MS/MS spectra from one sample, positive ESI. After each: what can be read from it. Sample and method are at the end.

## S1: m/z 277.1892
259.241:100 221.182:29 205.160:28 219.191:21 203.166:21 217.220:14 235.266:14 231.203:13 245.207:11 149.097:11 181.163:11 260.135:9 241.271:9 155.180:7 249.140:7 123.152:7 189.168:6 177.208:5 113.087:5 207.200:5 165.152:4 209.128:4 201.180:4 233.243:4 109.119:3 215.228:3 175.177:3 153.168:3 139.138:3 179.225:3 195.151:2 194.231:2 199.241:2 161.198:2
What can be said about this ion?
Tentative composition C16H25N2O2+. This scan alone may not settle the call. Some main peaks are unassigned, so the spectrum may be mixed. Elutes at 6.7 min.

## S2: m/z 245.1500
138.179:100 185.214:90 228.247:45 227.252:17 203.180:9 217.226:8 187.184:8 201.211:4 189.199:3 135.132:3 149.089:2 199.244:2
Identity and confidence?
Tentative composition C11H21N2O4+. This scan alone may not settle the call. Some main peaks are unassigned, so the spectrum may be mixed. Elutes at 6.9 min.

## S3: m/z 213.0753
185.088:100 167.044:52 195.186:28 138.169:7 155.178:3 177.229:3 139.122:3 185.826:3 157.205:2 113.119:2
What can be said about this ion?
Tentative composition C10H13O5+. This scan alone may not settle the call. Some main peaks are unassigned, so the spectrum may be mixed. Elutes at 6.9 min.

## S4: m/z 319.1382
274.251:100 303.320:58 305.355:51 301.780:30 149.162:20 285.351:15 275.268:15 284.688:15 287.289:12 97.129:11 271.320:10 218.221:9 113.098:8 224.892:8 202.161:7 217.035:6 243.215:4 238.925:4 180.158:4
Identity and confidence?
Tentative composition C14H23O8+. This scan alone may not settle the call. Some main peaks are unassigned, so the spectrum may be mixed. Elutes at 6.9 min.

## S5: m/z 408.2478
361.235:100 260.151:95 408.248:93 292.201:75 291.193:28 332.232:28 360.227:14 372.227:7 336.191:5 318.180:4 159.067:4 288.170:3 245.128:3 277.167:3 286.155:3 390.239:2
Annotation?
Tentative formulas, best first: C21H34N3O5+ (98% of fragment height). Elutes at 7.0 min.

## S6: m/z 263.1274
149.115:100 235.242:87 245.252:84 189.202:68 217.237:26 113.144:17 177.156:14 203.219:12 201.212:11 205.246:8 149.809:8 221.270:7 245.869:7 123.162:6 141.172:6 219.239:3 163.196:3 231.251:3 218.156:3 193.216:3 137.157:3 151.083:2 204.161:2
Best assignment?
Composition C15H19O4+; not identified further. This scan alone may not settle the call. Some main peaks are unassigned, so the spectrum may be mixed. Elutes at 7.0 min.

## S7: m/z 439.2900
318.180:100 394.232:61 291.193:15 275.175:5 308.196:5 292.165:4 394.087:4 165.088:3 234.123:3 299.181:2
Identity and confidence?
Tentative formulas, best first: C22H39N4O5+ (85% of fragment height). Losses from the precursor: C2H7N to 394.232. Elutes at 7.0 min.

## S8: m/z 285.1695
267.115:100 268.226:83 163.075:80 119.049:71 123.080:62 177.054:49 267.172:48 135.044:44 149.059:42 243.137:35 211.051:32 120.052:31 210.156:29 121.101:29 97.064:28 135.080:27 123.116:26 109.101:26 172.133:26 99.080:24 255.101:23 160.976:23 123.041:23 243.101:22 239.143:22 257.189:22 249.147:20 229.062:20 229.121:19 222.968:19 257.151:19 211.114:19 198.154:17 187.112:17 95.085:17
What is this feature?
Losses from the precursor: C6H10O5 to 123.116. Fragments with one fitting formula: 123.116 C9H15+, 121.101 C9H13+, 109.101 C8H13+, 95.085 C7H11+. Elutes at 7.0 min.

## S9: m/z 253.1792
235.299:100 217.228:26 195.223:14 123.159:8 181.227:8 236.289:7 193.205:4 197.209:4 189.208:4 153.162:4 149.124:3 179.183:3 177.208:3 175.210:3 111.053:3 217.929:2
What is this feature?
Composition C15H25O3+; not identified further. This scan alone may not settle the call. Some main peaks are unassigned, so the spectrum may be mixed. Elutes at 7.1 min.

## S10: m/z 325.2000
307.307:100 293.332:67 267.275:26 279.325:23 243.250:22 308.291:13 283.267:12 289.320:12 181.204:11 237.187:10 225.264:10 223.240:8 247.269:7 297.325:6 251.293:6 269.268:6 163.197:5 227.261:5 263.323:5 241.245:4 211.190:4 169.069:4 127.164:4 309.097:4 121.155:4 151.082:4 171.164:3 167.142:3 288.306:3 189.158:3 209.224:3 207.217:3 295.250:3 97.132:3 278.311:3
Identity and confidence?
Composition C18H29O5+; not identified further. This scan alone may not settle the call. Some main peaks are unassigned, so the spectrum may be mixed. Elutes at 7.1 min.

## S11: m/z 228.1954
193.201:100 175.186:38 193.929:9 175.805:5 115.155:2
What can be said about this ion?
Composition C13H26NO2+; not identified further. This scan alone may not settle the call. Some main peaks are unassigned, so the spectrum may be mixed. Elutes at 7.1 min.

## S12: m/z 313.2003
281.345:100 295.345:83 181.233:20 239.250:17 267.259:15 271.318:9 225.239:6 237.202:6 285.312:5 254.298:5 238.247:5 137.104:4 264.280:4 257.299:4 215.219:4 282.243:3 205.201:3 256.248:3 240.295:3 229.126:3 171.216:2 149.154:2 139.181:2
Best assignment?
Tentative composition C17H29O5+. This scan alone may not settle the call. Some main peaks are unassigned, so the spectrum may be mixed. Elutes at 7.2 min.

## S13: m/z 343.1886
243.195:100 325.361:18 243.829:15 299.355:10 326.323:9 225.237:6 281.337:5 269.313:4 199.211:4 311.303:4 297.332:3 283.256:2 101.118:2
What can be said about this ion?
Tentative composition C14H32O7P+. This scan alone may not settle the call. (p = 0.72). Elutes at 7.3 min.
Annotated peaks: 243.195 = C14H27O3+ loss of H5O4P

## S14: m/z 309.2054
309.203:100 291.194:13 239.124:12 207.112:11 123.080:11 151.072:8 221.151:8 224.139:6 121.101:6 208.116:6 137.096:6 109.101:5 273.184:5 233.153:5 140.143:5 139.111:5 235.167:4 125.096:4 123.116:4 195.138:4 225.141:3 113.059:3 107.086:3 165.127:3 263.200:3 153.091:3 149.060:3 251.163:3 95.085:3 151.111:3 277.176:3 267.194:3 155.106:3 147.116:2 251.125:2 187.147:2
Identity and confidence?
Losses from the precursor: H2O to 291.194, 2 H2O to 273.184, C2H2O to 267.194, CH2O2 to 263.200. Fragments with one fitting formula: 147.116 C11H15+, 140.143 C9H18N+, 123.116 C9H15+, 121.101 C9H13+, 109.101 C8H13+, 107.086 C8H11+, 95.085 C7H11+. Elutes at 7.3 min.

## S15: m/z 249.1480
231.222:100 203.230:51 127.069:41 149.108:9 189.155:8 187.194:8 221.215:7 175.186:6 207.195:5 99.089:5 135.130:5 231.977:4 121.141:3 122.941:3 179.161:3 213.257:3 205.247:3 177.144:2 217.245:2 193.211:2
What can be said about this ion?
Composition C15H21O3+; not identified further. This scan alone may not settle the call. Some main peaks are unassigned, so the spectrum may be mixed. Elutes at 7.4 min.

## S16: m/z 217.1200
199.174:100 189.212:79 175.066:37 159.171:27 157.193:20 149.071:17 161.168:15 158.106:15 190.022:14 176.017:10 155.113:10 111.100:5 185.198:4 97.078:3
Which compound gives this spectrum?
Tentative composition C14H17O2+. This scan alone may not settle the call. Some main peaks are unassigned, so the spectrum may be mixed. Elutes at 7.4 min.

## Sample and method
Sample origin: Homo sapiens
Acquired on: LTQ Orbitrap Velos
Study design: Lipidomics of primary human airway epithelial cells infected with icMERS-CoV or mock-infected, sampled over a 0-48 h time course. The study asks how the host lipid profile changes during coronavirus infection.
Treatment: icMERS-CoV infection
Time: 12 h
Method: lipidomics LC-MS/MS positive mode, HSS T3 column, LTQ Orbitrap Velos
Material: primary human airway epithelial cells
Title: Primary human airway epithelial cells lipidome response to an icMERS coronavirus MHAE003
